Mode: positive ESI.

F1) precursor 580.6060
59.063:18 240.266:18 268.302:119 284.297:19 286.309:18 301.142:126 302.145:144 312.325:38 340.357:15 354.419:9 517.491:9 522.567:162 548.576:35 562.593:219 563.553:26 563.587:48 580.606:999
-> The ion is C38H78NO2+. This scan alone may not settle the call. Observed at 511 s.

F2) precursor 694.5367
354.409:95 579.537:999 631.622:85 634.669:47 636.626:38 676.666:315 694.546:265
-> The ion is C37H77NO8P+. Observed at 512 s.

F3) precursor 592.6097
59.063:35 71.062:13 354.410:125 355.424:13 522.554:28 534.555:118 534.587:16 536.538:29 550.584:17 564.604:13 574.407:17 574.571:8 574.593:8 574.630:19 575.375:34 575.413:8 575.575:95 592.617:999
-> Reads as inorganic or metal-containing ion. Observed at 514 s.

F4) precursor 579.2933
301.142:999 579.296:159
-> The ion is C32H44NaO8+. This scan alone may not settle the call. Observed at 516 s.

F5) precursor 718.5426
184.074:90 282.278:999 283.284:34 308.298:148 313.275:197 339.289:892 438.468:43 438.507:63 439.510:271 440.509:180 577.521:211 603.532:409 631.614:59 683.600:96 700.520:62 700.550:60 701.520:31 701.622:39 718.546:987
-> Mass differences fit C2H8NO4P to 577.521. Tentative formulas, best first: C39H77NO8P+, score 0.24. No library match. Observed at 517 s.

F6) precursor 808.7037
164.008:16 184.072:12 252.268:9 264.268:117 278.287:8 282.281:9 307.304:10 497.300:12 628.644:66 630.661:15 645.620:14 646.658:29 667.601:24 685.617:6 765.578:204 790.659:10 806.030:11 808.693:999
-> Ion formula probably C49H94NO7+. This scan alone may not settle the call. Observed at 517 s.

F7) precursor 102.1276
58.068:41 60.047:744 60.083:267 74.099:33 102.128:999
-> Ion formula probably C6H16N+. Observed at 518 s.

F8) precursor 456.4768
338.380:244 340.406:17 355.417:24 400.415:517[C25H54NO2+ (loss of C4H8)] 410.436:32[C27H56NO+ (loss of C2H6O)] 456.477:999[C29H62NO2+ (precursor)]
-> The ion is C29H62NO2+. This scan alone may not settle the call. Observed at 519 s.

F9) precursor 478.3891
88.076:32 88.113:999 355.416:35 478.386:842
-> The ion is C29H52NO4+. This scan alone may not settle the call. Observed at 519 s.

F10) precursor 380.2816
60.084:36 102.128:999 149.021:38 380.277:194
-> Fragments with one fitting formula: 102.128 C6H16N+. Tentative formulas, best first: C22H38NO4+, score 0.29. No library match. Observed at 522 s.

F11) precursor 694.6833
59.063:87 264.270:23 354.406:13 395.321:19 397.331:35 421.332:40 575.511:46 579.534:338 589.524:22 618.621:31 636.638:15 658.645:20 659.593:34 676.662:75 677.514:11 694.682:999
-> Reads as inorganic or metal-containing ion. This scan alone may not settle the call. Observed at 522 s.

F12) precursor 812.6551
264.267:226[C18H34N+] 282.280:33 390.278:69 392.295:77[C27H38NO+] 421.367:213[C27H49O3+] 423.383:192[C27H51O3+] 614.622:130[C42H80NO+] 632.632:445[C42H82NO2+] 650.645:83[C42H84NO3+] 671.634:135[C45H83O3+] 794.686:999
-> The ion is C47H91NO7P+. Class: Glycerophospholipids. Observed at 523 s.

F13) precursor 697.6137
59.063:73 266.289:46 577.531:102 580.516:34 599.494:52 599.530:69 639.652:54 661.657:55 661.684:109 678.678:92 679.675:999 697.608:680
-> Reads as inorganic or metal-containing ion. Observed at 527 s.

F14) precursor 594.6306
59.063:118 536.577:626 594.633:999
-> Reads as inorganic or metal-containing ion. Observed at 529 s.

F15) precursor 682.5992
381.306:19 383.318:307 409.333:552[C25H45O4+] 411.353:47 549.493:55 577.520:509 665.461:53 665.567:22 682.601:999[C41H80NO6+ (precursor)]
-> The ion is C41H80NO6+. Class: Glycerolipids. This scan alone may not settle the call. Observed at 529 s.

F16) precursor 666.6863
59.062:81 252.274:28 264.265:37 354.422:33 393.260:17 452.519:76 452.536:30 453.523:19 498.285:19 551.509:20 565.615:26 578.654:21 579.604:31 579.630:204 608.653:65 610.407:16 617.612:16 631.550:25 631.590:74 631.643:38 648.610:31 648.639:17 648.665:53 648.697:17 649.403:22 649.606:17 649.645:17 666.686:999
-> Reads as inorganic or metal-containing ion. This scan alone may not settle the call. Observed at 537 s.

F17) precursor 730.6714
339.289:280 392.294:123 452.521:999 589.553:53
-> Tentative formulas, best first: C47H88NO4+, score 0.84. If C47H88NO4+: main product ions: 589.553 C39H73O3+, 452.521 C31H66N+, 339.289 C21H39O3+. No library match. Observed at 540 s.

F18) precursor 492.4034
60.081:47[C3H10N+] 102.128:999[C6H16N+] 321.212:107 391.280:53 475.306:45 492.401:734[C30H54NO4+ (precursor)]
-> Ion formula probably C30H54NO4+. This scan alone may not settle the call. Observed at 542 s.

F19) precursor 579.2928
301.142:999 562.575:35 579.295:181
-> The ion is C32H44NaO8+. This scan alone may not settle the call. Observed at 542 s.

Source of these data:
Source: Mus musculus
Time: 24 weeks of age
Material: dorsal root ganglia
Treatment: high-fat diet plus streptozotocin, diet reversed to control
Strain: C57BL/6
Dataset: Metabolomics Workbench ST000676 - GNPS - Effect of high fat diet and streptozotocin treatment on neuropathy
